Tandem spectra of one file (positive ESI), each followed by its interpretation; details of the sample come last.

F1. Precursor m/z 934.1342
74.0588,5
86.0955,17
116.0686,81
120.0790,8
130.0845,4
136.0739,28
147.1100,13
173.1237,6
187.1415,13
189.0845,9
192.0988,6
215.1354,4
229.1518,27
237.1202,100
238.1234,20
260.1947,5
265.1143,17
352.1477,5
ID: Fragments with one fitting formula: 147.1100 C6H15N2O2+, 116.0686 C5H10NO2+, 86.0955 C5H12N+, 74.0588 C3H8NO+. Eluted at 296 s.

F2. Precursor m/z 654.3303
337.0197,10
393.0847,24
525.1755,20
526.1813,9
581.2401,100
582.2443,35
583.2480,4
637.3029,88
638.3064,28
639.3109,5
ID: Neutral losses: NH3 to 637.3029. Formula candidates: C35H48N3O9+ (100% of fragment height); C42H44N3O4+ (97% of fragment height). Eluted at 497 s.

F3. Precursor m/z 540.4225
102.0903,7 [C5H12NO+]
123.1157,20 [C9H15+]
283.2604,38 [C18H35O2+]
284.2643,5
340.3181,100 [C21H42NO2+]
341.3236,30
366.3303,6 [C23H44NO2+]
540.4219,24 [C31H58NO6+ (precursor)]
ID: C31H58NO6+; most likely C31H57NO6 as [M+H]+. No structure assigned. Class: Fatty Acyls. Estimated probability 0.81. Eluted at 445 s.
Chance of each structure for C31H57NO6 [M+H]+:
CCCCCCCCCCCCCCCC(=O)OCCN1C(C)(C)CC(OC(=O)CCC(=O)O)CC1(C)C (in silico) 23%
none of these 77%

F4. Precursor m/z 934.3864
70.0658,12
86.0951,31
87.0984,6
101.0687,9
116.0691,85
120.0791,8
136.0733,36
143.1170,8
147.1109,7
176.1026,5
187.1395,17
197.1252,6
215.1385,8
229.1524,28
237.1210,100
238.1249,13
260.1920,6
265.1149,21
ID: Fragments with one fitting formula: 116.0691 C5H10NO2+, 101.0687 C4H9N2O+, 86.0951 C5H12N+, 70.0658 C4H8N+. Eluted at 298 s.

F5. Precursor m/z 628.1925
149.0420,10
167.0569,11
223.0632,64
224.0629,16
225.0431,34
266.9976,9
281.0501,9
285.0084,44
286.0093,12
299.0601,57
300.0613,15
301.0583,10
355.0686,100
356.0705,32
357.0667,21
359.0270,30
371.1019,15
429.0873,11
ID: Likely siloxane background ion. Estimated probability 0.95. Eluted at 541 s.

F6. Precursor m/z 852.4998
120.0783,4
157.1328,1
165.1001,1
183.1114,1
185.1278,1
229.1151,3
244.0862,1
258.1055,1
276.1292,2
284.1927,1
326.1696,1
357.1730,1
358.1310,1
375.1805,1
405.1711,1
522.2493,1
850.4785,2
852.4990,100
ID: No confident match or formula. Eluted at 291 s.

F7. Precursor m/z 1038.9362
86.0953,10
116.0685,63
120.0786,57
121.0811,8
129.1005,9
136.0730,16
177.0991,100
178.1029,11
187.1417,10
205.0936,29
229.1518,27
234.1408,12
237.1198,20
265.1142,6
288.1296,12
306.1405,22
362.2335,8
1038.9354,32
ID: Fragments with one fitting formula: 116.0685 C5H10NO2+, 86.0953 C5H12N+. Eluted at 287 s.

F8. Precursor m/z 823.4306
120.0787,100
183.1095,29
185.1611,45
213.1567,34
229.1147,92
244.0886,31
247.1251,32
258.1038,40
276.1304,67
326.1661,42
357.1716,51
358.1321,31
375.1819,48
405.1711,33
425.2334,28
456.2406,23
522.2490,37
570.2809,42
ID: Unknown. Eluted at 287 s.

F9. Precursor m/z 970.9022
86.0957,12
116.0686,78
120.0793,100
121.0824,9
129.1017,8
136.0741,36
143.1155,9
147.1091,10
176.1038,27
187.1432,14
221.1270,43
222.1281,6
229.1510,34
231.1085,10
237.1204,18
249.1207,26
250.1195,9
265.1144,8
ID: Fragments with one fitting formula: 116.0686 C5H10NO2+, 86.0957 C5H12N+. Eluted at 298 s.

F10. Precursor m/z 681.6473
100.1129,12 [C6H14N+]
203.0489,5
364.3552,18 [C24H46NO+]
381.3831,100 [C24H49N2O+]
382.3868,31
383.3955,6 [C24H51N2O+]
645.6307,76 [C42H81N2O2+ loss of 2 H2O]
646.6320,52
647.6388,8
663.6337,6 [C42H83N2O3+ loss of H2O]
664.6514,5
ID: Tentatively CCCCCCC(O)CCCCCCCCCCC(=O)NCCCCCCNC(=O)CCCCCCCCCCC(O)CCCCCC or a related isomer (C42H84N2O4, [M+H]+). Class: Fatty Acyls. Estimated probability 0.51. Eluted at 549 s.
Chance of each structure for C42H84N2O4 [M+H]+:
CCCCCCC(O)CCCCCCCCCCC(=O)NCCCCCCNC(=O)CCCCCCCCCCC(O)CCCCCC 51%
CCCCCCCCC(O)CCCCCCCCC(=O)NCCCCCCNC(=O)CCCCCCCCC(O)CCCCCCCC 4%
none of these 45%

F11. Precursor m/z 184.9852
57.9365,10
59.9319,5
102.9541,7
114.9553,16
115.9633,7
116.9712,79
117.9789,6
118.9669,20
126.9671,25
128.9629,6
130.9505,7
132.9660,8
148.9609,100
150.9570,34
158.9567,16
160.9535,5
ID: Likely inorganic or metal-containing ion. Estimated probability 0.80. Eluted at 734 s.

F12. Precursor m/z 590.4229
89.0590,29
121.0633,34 [C8H9O+]
133.0843,58
134.0887,8
147.0789,12 [C10H11O+]
165.0879,37 [C10H13O2+]
177.1102,22
209.1174,15 [C12H17O3+]
221.1370,11
247.2025,79 [C17H27O+]
248.2070,13
291.2306,100 [C19H31O2+]
292.2326,23
335.2573,11
447.2584,21 [C22H39O9+]
573.3931,25 [C31H57O9+ loss of NH3]
574.4036,10
590.4238,12 [C31H60NO9+ (precursor)]
ID: Tentatively CCCCCCCCCc1ccc(OCCOCCOCCOCCOCCOCCOCCOCCO)cc1 or a related isomer (C31H56O9, [M+NH4]+). Class: Benzene and substituted derivatives. Estimated probability 0.52. Eluted at 428 s.
Chance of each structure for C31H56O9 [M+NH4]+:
CCCCCCC(C)(C)c1ccc(OCCOCCOCCOCCOCCOCCOCCOCCO)cc1 19%
CCCCCCCCCc1ccc(OCCOCCOCCOCCOCCOCCOCCOCCO)cc1 19%
none of these 62%

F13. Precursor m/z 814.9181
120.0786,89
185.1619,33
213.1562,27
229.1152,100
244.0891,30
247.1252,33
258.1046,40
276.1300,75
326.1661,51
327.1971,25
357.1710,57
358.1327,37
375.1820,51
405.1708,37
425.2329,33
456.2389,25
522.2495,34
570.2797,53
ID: Unassigned. Eluted at 286 s.

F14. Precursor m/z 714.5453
94.0647,5 [C6H8N+]
250.2550,5
262.2529,100 [C18H32N+]
263.2565,22
272.2571,7 [C16H34NO2+]
280.2625,15 [C18H34NO+]
504.4750,7 [C33H62NO2+]
505.4833,4
516.4749,21 [C34H62NO2+]
517.4766,9
518.4892,5 [C34H64NO2+]
534.4862,18 [C34H64NO3+]
535.4956,5
696.5343,7 [C40H74NO8+ loss of H2O]
697.5439,5
ID: Tentatively the lipid HexCer 34:2;O3 (C40H75NO9, [M+H]+). Estimated probability 0.53. Eluted at 568 s.

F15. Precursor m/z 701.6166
131.0857,4 [C10H11+]
355.2997,10 [C25H39O+]
384.3254,100 [C26H42NO+]
385.3289,33
386.3322,5
401.3517,50 [C26H45N2O+]
402.3550,11
665.5981,26 [C44H77N2O2+ loss of 2 H2O]
666.5981,15
ID: Ion formula probably C44H81N2O4+. Class: Fatty Acyls. Estimated probability 0.67. Eluted at 544 s.
Chance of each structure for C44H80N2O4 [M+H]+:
CCCCCCC(O)CCCCCCCCCCC(=O)NCc1cccc(CNC(=O)CCCCCCCCCCC(O)CCCCCC)c1 28%
CCCCCCC(O)CCCCCCCCCCC(=O)NCc1ccc(CNC(=O)CCCCCCCCCCC(O)CCCCCC)cc1 17%
CCCCCCCC(O)CCCCCCCCCC(=O)NCc1cccc(CNC(=O)CCCCCCCCCC(O)CCCCCCC)c1 3%
none of these 52%

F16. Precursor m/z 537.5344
281.2959,10 [C18H37N2+]
282.2784,100 [C18H36NO+]
283.2810,19
299.3055,20 [C18H39N2O+]
ID: Tentatively N-[2-(hexadecanoylamino)ethyl]hexadecanamide, CCCCCCCCCCCCCCCC(=O)NCCNC(=O)CCCCCCCCCCCCCCC or a related isomer (C34H68N2O2, [M+H]+). Class: Fatty Acyls. Estimated probability 0.68. Eluted at 690 s.
Chance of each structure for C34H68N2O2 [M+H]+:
N-[2-(hexadecanoylamino)ethyl]hexadecanamide, CCCCCCCCCCCCCCCC(=O)NCCNC(=O)CCCCCCCCCCCCCCC 68%
none of these 32%

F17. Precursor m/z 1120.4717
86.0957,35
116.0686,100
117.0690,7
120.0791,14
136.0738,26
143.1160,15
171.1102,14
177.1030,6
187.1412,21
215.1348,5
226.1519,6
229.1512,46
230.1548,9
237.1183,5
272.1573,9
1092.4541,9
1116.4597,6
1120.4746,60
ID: Fragments with one fitting formula: 116.0686 C5H10NO2+, 86.0957 C5H12N+. Eluted at 302 s.

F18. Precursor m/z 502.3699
89.0579,17
121.0634,71 [C8H9O+]
133.0839,62
135.0783,11 [C9H11O+]
147.0795,28 [C10H11O+]
149.0934,11 [C10H13O+]
165.0894,55 [C10H13O2+]
166.0919,14
177.1104,31
209.1153,20 [C12H17O3+]
247.2028,100 [C17H27O+]
248.2065,27
291.2286,89
292.2339,14
315.1716,11
359.2032,47 [C18H31O7+]
360.2085,11
485.3447,22 [C27H49O7+ loss of NH3]
ID: Tentatively CCCCCCCCCc1ccc(OCCOCCOCCOCCOCCOCCO)cc1 or a related isomer (C27H48O7, [M+NH4]+). Class: Benzene and substituted derivatives. Estimated probability 0.51. Eluted at 430 s.
Chance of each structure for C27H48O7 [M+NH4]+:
CCCCCCCCCc1ccc(OCCOCCOCCOCCOCCOCCO)cc1 37%
CCCCCCC(C)(C)c1ccc(OCCOCCOCCOCCOCCOCCO)cc1 29%
CCC(C)CCC(CC)c1ccc(OCCOCCOCCOCCOCCOCCO)cc1 4%
none of these 30%

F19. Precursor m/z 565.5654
281.2949,16 [C18H37N2+]
282.2787,100 [C18H36NO+]
283.2817,25
299.3054,27 [C18H39N2O+]
300.3106,4
309.3250,17 [C20H41N2+]
310.3098,96 [C20H40NO+]
311.3133,17
327.3358,21 [C20H43N2O+]
328.3379,5
565.5658,10 [C36H73N2O2+ (precursor)]
ID: [M+H]+ of C36H72N2O2; probably N-[2-(hexadecanoylamino)ethyl]octadecanamide, CCCCCCCCCCCCCCCCCC(=O)NCCNC(=O)CCCCCCCCCCCCCCC or a near isomer. Class: Fatty Acyls. Estimated probability 0.73. Eluted at 590 s.
Chance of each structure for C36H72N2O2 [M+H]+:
N-[2-(hexadecanoylamino)ethyl]octadecanamide, CCCCCCCCCCCCCCCCCC(=O)NCCNC(=O)CCCCCCCCCCCCCCC 73%
none of these 27%

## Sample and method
Source: Solanum tuberosum
Instrument: maXis
Preparation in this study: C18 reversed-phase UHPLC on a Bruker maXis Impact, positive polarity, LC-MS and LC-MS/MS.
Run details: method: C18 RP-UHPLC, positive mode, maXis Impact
Data set: Food potato 2018
Tags: Food, potato
